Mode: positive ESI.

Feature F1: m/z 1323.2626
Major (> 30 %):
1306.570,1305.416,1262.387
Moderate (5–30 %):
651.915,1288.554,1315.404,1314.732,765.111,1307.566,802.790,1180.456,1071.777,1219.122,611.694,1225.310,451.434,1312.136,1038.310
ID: Best ion formula, uncertain: C90H164NO4+. This ion alone may not settle the call. Some main peaks are unassigned, so the spectrum may be mixed. Observed at 4454 s.

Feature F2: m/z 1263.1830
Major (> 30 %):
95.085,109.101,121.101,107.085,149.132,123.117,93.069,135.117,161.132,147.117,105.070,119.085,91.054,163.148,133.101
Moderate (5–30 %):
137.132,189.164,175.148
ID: Small ions: 163.148 C12H19+, 161.132 C12H17+, 149.132 C11H17+, 147.117 C11H15+, 137.132 C10H17+, 135.117 C10H15+, 133.101 C10H13+, 123.117 C9H15+, 121.101 C9H13+, 119.085 C9H11+, 109.101 C8H13+, 107.085 C8H11+, 105.070 C8H9+, 95.085 C7H11+, 93.069 C7H9+, 91.054 C7H7+. Commonly read as 91.054 (benzyl or tropylium), though other structures fit. Observed at 4482 s.

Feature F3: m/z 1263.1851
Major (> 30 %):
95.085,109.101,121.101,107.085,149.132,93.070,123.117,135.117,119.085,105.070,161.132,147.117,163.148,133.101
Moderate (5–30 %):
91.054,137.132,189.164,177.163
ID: Small ions: 163.148 C12H19+, 161.132 C12H17+, 149.132 C11H17+, 147.117 C11H15+, 137.132 C10H17+, 135.117 C10H15+, 133.101 C10H13+, 123.117 C9H15+, 121.101 C9H13+, 119.085 C9H11+, 109.101 C8H13+, 107.085 C8H11+, 105.070 C8H9+, 95.085 C7H11+, 93.070 C7H9+, 91.054 C7H7+. Commonly read as 91.054 (benzyl or tropylium), though other structures fit. Observed at 4483 s.

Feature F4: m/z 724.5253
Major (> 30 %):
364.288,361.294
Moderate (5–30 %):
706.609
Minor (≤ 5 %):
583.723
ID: Ion formula C41H75NO7P+; adduct and structure open. Likely class: Glycerophospholipids. This scan alone may not settle the call. (p = 0.98). Observed at 4486 s.

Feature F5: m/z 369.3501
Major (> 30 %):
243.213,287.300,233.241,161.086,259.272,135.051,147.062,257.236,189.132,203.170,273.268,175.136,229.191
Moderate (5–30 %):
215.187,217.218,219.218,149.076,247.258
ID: Ion formula C27H45+; adduct and structure open. This scan alone may not settle the call. Some main peaks are unassigned, so the spectrum may be mixed. Observed at 4493 s.

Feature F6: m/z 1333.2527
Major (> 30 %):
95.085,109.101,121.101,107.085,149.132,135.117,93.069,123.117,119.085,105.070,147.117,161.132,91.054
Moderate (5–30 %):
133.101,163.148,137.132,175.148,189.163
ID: Small ions: 163.148 C12H19+, 161.132 C12H17+, 149.132 C11H17+, 147.117 C11H15+, 137.132 C10H17+, 135.117 C10H15+, 133.101 C10H13+, 123.117 C9H15+, 121.101 C9H13+, 119.085 C9H11+, 109.101 C8H13+, 107.085 C8H11+, 105.070 C8H9+, 95.085 C7H11+, 93.069 C7H9+, 91.054 C7H7+. Commonly read as 91.054 (benzyl or tropylium), though other structures fit. Observed at 4519 s.

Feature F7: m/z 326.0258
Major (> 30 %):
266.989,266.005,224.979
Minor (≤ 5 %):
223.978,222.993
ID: Mass differences fit C2H4O2 to 266.005. Tentative formulas, best first: C12H12N3O4S2+, score 0.73. Top candidate: [M+H]+ of C12H11N3O4S2. Under C12H12N3O4S2+: assigned ions: 266.989 C10H7N2O3S2+, 266.005 C10H8N3O2S2+, 224.979 C8H5N2O2S2+, 223.978 C4H6N3O4S2+. Observed at 4521 s.

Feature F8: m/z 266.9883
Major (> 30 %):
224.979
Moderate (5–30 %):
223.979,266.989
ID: Reads as inorganic or metal-containing ion. (p = 0.80). Observed at 4545 s.

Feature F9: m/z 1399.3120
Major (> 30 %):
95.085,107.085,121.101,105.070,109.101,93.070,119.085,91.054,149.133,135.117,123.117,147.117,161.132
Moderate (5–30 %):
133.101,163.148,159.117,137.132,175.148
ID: Small ions: 163.148 C12H19+, 161.132 C12H17+, 159.117 C12H15+, 149.133 C11H17+, 147.117 C11H15+, 137.132 C10H17+, 135.117 C10H15+, 133.101 C10H13+, 123.117 C9H15+, 121.101 C9H13+, 119.085 C9H11+, 109.101 C8H13+, 107.085 C8H11+, 105.070 C8H9+, 95.085 C7H11+, 93.070 C7H9+, 91.054 C7H7+. Commonly read as 91.054 (benzyl or tropylium), though other structures fit. Observed at 4562 s.

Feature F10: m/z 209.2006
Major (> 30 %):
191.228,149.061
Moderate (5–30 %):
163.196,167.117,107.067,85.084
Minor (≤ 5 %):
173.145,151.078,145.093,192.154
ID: Ion formula C13H25N2+; adduct and structure open. This scan alone may not settle the call. Some main peaks are unassigned, so the spectrum may be mixed. Observed at 4564 s.

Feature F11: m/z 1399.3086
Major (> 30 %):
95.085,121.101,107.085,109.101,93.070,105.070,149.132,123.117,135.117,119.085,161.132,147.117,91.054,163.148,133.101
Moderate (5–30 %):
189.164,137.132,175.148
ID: Small ions: 163.148 C12H19+, 161.132 C12H17+, 149.132 C11H17+, 147.117 C11H15+, 137.132 C10H17+, 135.117 C10H15+, 133.101 C10H13+, 123.117 C9H15+, 121.101 C9H13+, 119.085 C9H11+, 109.101 C8H13+, 107.085 C8H11+, 105.070 C8H9+, 95.085 C7H11+, 93.070 C7H9+, 91.054 C7H7+. Commonly read as 91.054 (benzyl or tropylium), though other structures fit. Observed at 4565 s.

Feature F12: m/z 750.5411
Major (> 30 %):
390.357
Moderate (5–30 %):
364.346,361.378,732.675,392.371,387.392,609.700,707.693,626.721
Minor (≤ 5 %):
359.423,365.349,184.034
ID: Ion formula C43H77NO7P+; adduct and structure open. This scan alone may not settle the call. Some main peaks are unassigned, so the spectrum may be mixed. Observed at 4579 s.

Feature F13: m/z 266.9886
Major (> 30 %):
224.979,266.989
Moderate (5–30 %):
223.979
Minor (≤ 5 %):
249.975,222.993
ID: Reads as inorganic or metal-containing ion. (p = 0.80). Observed at 4612 s.

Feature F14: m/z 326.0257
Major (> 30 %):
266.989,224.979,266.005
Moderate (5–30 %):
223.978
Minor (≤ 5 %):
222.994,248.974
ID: Mass differences fit C2H4O2 to 266.005. Tentative formulas, best first: C12H12N3O4S2+, score 0.77. Top candidate: [M+H]+ of C12H11N3O4S2. Under C12H12N3O4S2+: main product ions: 266.989 C10H7N2O3S2+, 266.005 C10H8N3O2S2+, 224.979 C8H5N2O2S2+, 223.978 C4H6N3O4S2+. Observed at 4642 s.

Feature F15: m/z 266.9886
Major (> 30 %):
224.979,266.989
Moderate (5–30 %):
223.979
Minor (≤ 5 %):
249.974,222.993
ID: Reads as inorganic or metal-containing ion. (p = 0.80). Observed at 4670 s.

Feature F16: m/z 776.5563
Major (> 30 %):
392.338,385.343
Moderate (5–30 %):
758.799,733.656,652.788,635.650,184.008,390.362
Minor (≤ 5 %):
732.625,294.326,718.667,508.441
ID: Ion formula C45H79NO7P+; adduct and structure open. This scan alone may not settle the call. Observed at 4676 s.

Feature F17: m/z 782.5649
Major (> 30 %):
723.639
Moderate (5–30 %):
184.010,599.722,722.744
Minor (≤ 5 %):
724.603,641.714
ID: Best ion formula, uncertain: C44H81NO8P+. This scan alone may not settle the call. Some main peaks are unassigned, so the spectrum may be mixed. Observed at 4699 s.

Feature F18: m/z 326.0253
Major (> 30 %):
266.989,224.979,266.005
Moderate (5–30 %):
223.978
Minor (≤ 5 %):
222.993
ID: Mass differences fit C2H4O2 to 266.005. Tentative formulas, best first: C12H12N3O4S2+, score 0.81. Top candidate: [M+H]+ of C12H11N3O4S2. Under C12H12N3O4S2+: main product ions: 266.989 C10H7N2O3S2+, 266.005 C10H8N3O2S2+, 224.979 C8H5N2O2S2+, 223.978 C4H6N3O4S2+. Observed at 4701 s.

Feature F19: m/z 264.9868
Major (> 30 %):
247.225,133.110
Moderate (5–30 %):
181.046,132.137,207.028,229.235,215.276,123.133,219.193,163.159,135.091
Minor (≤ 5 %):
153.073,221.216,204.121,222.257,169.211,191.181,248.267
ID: Unknown. Observed at 4712 s.

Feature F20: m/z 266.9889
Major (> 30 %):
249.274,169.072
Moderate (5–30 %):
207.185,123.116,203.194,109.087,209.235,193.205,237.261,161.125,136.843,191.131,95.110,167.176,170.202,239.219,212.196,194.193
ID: Reads as inorganic or metal-containing ion. This scan alone may not settle the call. (p = 0.78). Observed at 4735 s.

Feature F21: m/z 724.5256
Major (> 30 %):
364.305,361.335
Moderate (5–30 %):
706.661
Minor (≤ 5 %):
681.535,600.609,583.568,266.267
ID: Ion formula C41H75NO7P+; adduct and structure open. This scan alone may not settle the call. Observed at 4746 s.

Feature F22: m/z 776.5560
Major (> 30 %):
392.320,385.297 [C25H39NO2+•]
Moderate (5–30 %):
758.646,733.617,652.687,635.643,183.957,390.316 [C28H40N+]
Minor (≤ 5 %):
732.578,653.680,294.310,718.713
ID: Ion formula C45H79NO7P+; adduct and structure open. This scan alone may not settle the call. (p = 0.97). Observed at 4749 s.

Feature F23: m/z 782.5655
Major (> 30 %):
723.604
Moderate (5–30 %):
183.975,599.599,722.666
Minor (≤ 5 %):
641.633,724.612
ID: Ion formula C42H82NNaO8P+; adduct and structure open. This scan alone may not settle the call. Observed at 4761 s.

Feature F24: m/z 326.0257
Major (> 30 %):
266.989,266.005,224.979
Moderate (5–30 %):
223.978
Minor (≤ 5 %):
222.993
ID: Mass differences fit C2H4O2 to 266.005. Tentative formulas, best first: C12H12N3O4S2+, score 0.75. Top candidate: [M+H]+ of C12H11N3O4S2. Under C12H12N3O4S2+: fragment formulas: 266.989 C10H7N2O3S2+, 266.005 C10H8N3O2S2+, 224.979 C8H5N2O2S2+, 223.978 C4H6N3O4S2+. Observed at 4761 s.

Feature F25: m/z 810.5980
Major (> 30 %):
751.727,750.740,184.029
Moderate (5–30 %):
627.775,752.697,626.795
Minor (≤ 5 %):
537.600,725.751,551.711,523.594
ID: Best ion formula, uncertain: C46H85NO8P+. Some main peaks are unassigned, so the spectrum may be mixed. Observed at 4764 s.

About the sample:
Species: Papio anubis
Acquired on: LTQ Orbitrap Velos (Thermo Scientific)
Study design: Study of how moderate maternal nutrient restriction causing intrauterine growth restriction affects fetal baboon cardiac tissue. Lipidomics of fetal heart tissue was done, with fetuses from control-fed or 70% diet-restricted mothers.
Run details: material: fetal cardiac tissue
Dataset: MetaboLights MTBLS426 - GNPS Sexual dimorphism in the fetal cardiac response to maternal nutrient restriction.
